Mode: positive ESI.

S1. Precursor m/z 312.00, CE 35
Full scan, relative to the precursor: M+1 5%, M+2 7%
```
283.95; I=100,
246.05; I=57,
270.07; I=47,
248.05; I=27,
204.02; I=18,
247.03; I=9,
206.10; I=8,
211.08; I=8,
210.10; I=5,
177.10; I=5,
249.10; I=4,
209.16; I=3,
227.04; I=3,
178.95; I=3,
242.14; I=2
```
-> Reads as inorganic or metal-containing ion. A better scan would help confirm this. Retention 1.1 min.

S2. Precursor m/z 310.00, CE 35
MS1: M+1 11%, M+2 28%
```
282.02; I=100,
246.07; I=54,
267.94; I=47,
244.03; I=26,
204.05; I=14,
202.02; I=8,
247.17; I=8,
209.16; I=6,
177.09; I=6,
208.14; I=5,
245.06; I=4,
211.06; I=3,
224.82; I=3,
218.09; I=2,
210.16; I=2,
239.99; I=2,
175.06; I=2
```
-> Reads as inorganic or metal-containing ion. A better scan would help confirm this. Retention 1.1 min.

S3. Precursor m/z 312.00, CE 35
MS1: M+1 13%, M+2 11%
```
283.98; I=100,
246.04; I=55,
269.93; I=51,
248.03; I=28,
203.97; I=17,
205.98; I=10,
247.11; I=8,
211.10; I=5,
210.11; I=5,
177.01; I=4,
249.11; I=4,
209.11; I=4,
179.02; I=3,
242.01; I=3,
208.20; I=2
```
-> Reads as inorganic or metal-containing ion. Retention 1.1 min.

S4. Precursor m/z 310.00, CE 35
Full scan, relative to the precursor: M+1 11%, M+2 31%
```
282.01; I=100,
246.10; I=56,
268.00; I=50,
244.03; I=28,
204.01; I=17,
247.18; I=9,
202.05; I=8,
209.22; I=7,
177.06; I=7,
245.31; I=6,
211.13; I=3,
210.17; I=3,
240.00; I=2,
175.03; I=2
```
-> Reads as inorganic or metal-containing ion. A better scan would help confirm this. Retention 1.1 min.

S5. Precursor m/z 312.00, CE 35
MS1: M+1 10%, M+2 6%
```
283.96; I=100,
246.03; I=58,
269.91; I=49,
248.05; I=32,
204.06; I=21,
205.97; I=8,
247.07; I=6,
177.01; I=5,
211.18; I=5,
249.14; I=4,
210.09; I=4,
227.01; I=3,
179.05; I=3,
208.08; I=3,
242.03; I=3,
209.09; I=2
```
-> Reads as inorganic or metal-containing ion. A better scan would help confirm this. Retention 1.1 min.

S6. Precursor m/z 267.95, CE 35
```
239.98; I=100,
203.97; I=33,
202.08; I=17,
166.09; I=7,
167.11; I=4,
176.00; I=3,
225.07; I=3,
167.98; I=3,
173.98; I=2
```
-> Reads as inorganic or metal-containing ion. A better scan would help confirm this. Retention 1.1 min.

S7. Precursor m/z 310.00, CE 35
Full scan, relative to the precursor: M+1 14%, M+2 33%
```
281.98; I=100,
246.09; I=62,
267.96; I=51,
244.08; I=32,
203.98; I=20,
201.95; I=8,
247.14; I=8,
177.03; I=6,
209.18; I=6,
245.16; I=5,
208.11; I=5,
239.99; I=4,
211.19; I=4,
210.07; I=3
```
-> Reads as inorganic or metal-containing ion. A better scan would help confirm this. Retention 1.2 min.

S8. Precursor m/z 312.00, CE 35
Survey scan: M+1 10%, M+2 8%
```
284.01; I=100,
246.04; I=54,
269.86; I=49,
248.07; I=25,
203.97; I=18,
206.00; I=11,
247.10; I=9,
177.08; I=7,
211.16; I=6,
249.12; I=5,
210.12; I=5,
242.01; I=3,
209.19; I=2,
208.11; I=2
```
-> Reads as inorganic or metal-containing ion. A better scan would help confirm this. Retention 1.2 min.

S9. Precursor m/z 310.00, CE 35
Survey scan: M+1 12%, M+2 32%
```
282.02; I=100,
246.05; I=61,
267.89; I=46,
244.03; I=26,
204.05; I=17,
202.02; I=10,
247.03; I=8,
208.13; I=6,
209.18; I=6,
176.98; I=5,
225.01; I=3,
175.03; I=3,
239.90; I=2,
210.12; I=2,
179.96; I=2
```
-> Reads as inorganic or metal-containing ion. A better scan would help confirm this. Retention 1.2 min.

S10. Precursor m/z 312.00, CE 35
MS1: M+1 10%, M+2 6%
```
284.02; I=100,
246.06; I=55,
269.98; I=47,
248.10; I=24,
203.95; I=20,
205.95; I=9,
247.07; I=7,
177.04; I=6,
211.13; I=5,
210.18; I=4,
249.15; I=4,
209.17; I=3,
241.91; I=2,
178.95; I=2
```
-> Reads as inorganic or metal-containing ion. A better scan would help confirm this. Retention 1.2 min.

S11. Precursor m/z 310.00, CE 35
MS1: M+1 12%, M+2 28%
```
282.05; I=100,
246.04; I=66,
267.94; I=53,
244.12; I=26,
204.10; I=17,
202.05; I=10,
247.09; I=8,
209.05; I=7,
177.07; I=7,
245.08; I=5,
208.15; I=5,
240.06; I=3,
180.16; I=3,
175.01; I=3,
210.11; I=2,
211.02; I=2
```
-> Reads as inorganic or metal-containing ion. A better scan would help confirm this. Retention 1.2 min.

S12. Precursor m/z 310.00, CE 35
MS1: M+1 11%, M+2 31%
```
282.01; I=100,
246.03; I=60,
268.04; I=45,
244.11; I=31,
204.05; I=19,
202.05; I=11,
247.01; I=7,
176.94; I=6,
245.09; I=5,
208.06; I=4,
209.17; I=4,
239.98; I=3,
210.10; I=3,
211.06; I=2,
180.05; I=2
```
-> Reads as inorganic or metal-containing ion. A better scan would help confirm this. Retention 1.3 min.

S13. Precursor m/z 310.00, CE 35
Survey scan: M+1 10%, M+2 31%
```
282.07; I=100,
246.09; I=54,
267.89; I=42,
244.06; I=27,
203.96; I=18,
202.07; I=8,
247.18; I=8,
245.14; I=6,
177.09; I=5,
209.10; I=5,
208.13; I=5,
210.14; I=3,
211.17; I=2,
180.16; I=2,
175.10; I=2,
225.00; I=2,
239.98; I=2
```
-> Reads as inorganic or metal-containing ion. A better scan would help confirm this. Retention 1.3 min.

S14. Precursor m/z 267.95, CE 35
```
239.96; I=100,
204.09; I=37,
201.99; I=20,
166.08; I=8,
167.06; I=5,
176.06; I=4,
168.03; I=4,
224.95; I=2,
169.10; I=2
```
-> Reads as inorganic or metal-containing ion. A better scan would help confirm this. Retention 1.3 min.

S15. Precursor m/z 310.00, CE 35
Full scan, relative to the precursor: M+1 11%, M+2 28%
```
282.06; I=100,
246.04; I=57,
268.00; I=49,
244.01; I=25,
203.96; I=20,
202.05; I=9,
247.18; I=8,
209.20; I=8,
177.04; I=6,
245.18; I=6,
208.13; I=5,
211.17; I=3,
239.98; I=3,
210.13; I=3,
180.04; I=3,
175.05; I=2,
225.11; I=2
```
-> Reads as inorganic or metal-containing ion. A better scan would help confirm this. Retention 1.3 min.

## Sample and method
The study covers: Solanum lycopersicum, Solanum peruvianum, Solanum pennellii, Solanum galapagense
Instrument: LTQ-FT (Thermo Fisher Scientific)
Sample: organism: Solanum habrochaites; tissue: fruit; cultivar: LA1777
Dataset: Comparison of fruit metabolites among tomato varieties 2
